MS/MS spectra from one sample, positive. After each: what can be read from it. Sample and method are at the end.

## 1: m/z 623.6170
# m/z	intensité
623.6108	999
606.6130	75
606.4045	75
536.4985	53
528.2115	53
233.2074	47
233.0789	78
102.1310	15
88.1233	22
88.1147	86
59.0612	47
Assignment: Tentative composition C40H80NO3+. The selected precursor is its M+1 isotope peak. RT 465 s.

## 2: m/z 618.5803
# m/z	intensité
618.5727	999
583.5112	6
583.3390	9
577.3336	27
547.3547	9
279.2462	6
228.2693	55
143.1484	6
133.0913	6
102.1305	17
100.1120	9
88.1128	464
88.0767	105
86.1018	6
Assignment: Candidate ion formulas, none certain: C40H76NO3+ 0.75. Under C40H76NO3+: assigned ions: 228.2693 C15H34N+, 88.1128 C5H14N+, 88.0767 C4H10NO+. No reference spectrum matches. RT 491 s.

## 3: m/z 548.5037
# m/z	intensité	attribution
548.5027	798	C35H66NO3+ (precursor)
531.4769	145	C35H63O3+ loss of NH3
475.4142	999	C31H55O3+ loss of C4H11N
419.3514	895	C27H47O3+ loss of C8H19N
219.1749	36
205.1221	34
167.0698	219	C9H11O3+
163.1114	63	C11H15O+
149.0596	419	C9H9O2+
121.0649	16
107.0497	191	C7H7O+
Assignment: Likely Irganox 1076, CCCCCCCCCCCCCCCCCCOC(=O)CCc1cc(C(C)(C)C)c(O)c(C(C)(C)C)c1 or a close isomer (C35H62O3, [M+NH4]+). Class: Fatty Acyls. (p = 0.81). RT 493 s.
Possible structures for C35H62O3 [M+NH4]+ (probability): Irganox 1076, CCCCCCCCCCCCCCCCCCOC(=O)CCc1cc(C(C)(C)C)c(O)c(C(C)(C)C)c1 0.81 | other 0.19

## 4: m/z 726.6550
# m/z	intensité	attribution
726.6576	999	C44H88NO6+ (precursor)
708.8290	6
708.6430	7
685.4354	66
667.4839	7
666.4523	7
604.8530	6
579.5234	15
551.5079	13	C35H67O4+ loss of C9H21NO2
481.4192	6
467.3550	11
453.3528	20
414.2710	19
413.2625	5
336.1246	23
335.1177	21
88.1134	289
88.0771	6
Assignment: Tentative composition C44H88NO6+. Class: Glycerolipids. This scan alone may not settle the call. (p = 0.89). RT 521 s.

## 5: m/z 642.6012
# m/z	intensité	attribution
642.6021	137	C39H80NO5+ (precursor)
625.5764	25
607.5642	999	C39H75O4+ loss of H2O + NH3
341.3051	263	C21H41O3+
Assignment: Tentative composition C39H80NO5+. RT 531 s.

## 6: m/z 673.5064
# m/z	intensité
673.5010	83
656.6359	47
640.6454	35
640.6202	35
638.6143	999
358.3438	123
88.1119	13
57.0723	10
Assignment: Likely inorganic or metal-containing ion. (p = 0.80). RT 555 s.

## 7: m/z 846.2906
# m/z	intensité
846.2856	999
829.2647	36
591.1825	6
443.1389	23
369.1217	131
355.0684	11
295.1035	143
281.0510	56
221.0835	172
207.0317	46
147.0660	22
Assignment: Likely siloxane background ion. (p = 0.95). RT 564 s.

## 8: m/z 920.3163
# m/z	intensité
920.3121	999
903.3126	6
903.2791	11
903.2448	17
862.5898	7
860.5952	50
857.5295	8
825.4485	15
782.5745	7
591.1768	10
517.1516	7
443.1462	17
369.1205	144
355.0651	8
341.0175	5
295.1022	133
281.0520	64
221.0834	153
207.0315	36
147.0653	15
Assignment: Likely siloxane background ion. (p = 0.95). RT 580 s.

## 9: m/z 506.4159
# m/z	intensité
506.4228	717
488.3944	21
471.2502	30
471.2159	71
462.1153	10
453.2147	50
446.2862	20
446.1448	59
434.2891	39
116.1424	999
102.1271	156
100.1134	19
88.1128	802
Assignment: Low-mass fragments fit 116.1424 C7H18N+, 102.1271 C6H16N+, 88.1128 C5H14N+. Candidate ion formulas, none certain: C31H56NO4+ 0.22. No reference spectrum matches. RT 585 s.

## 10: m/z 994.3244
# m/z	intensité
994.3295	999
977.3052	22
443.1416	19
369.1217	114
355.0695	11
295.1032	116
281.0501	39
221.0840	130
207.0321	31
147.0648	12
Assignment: Likely siloxane background ion. (p = 0.95). RT 595 s.

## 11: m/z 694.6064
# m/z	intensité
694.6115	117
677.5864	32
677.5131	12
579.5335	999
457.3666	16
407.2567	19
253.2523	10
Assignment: Candidate ion formulas, none certain: C46H80NO3+ 0.11. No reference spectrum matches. RT 608 s.

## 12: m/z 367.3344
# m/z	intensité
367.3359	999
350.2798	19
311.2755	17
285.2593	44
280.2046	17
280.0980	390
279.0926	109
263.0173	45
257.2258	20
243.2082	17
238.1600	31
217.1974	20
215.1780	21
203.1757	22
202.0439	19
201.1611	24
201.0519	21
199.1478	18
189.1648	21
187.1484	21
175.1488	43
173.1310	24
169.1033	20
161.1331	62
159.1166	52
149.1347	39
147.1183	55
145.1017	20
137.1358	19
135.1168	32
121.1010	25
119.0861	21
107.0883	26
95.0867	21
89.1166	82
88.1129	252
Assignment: Low-mass fragments fit 161.1331 C12H17+, 145.1017 C11H13+, 119.0861 C9H11+, 95.0867 C7H11+, 88.1129 C5H14N+. No confident formula. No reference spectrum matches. RT 658 s.

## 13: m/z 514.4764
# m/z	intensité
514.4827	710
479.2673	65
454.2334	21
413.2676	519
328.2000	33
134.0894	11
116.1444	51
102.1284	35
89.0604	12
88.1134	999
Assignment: Low-mass fragments fit 116.1444 C7H18N+, 88.1134 C5H14N+. No confident formula. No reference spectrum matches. RT 681 s.

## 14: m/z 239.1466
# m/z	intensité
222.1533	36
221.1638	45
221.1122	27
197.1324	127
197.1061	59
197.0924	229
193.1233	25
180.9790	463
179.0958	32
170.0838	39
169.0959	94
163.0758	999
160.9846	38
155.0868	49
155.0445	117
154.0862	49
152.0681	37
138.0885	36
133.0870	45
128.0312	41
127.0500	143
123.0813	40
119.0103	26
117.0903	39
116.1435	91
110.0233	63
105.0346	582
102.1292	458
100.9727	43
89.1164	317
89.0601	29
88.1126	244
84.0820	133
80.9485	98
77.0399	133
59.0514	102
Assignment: Low-mass fragments fit 116.1435 C7H18N+, 88.1126 C5H14N+. No confident formula. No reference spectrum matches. RT 735 s.

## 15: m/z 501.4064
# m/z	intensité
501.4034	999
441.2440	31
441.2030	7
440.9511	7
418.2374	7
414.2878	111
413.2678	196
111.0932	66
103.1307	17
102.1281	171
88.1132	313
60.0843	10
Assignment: Low-mass fragments fit 111.0932 C6H11N2+, 102.1281 C6H16N+, 88.1132 C5H14N+. No confident formula. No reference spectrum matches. RT 751 s.

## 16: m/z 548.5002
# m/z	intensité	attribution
548.5024	868	C35H66NO3+ (precursor)
531.4765	150	C35H63O3+ loss of NH3
531.3649	17
489.2518	97
475.4144	999	C31H55O3+ loss of C4H11N
468.3873	17
419.3520	834	C27H47O3+ loss of C8H19N
414.2690	24
317.1033	44
306.1421	14
219.1748	31
205.1198	29
167.0692	195	C9H11O3+
163.1112	60	C11H15O+
149.0593	374	C9H9O2+
121.0627	17
107.0494	200	C7H7O+
102.1280	80
88.1131	69
Assignment: Likely Irganox 1076, CCCCCCCCCCCCCCCCCCOC(=O)CCc1cc(C(C)(C)C)c(O)c(C(C)(C)C)c1 or a close isomer (C35H62O3, [M+NH4]+). Class: Fatty Acyls. (p = 0.87). RT 772 s.
Possible structures for C35H62O3 [M+NH4]+ (probability): Irganox 1076, CCCCCCCCCCCCCCCCCCOC(=O)CCc1cc(C(C)(C)C)c(O)c(C(C)(C)C)c1 0.38 | octadecyl 3-(2,3-ditert-butyl-4-hydroxyphenyl)propanoate, CCCCCCCCCCCCCCCCCCOC(=O)CCc1ccc(O)c(C(C)(C)C)c1C(C)(C)C 0.03 | other 0.59

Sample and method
Material: lipid standards
Run type: standard
Dataset: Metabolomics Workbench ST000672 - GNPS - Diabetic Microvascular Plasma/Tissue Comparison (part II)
